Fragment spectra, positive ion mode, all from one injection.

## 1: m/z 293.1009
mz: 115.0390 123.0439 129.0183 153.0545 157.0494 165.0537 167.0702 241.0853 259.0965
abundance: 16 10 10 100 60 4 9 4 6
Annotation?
Ion formula probably C15H17O6+. (p = 0.53). Elutes at 8.0 min.
Chance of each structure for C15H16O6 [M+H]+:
  Cc1oc(=O)c(Cc2c(O)c(C)c(C)oc2=O)c(O)c1C, p=0.11
  not listed, p=0.89

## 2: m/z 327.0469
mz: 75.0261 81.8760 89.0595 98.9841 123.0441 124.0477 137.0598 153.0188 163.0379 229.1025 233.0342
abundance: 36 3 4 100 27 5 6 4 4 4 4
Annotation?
Ion formula probably C15H12NaO7+. This ion alone may not settle the call. (p = 0.88). Elutes at 8.1 min.

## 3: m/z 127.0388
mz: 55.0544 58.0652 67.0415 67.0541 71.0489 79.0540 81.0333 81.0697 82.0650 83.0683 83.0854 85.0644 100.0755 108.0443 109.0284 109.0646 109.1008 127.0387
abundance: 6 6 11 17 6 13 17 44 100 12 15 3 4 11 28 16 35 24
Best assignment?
Ion formula C6H7O3+; adduct and structure open. Much of the strong signal is not assigned to this ion. Elutes at 8.1 min.

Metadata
The study covers: Bacteria, Fungi
MS platform: Q Exactive Plus
Extract: 50% methanol soak
Material: wood shavings extract
Method: reverse phase LC-MS/MS, Q Exactive Plus
Dataset: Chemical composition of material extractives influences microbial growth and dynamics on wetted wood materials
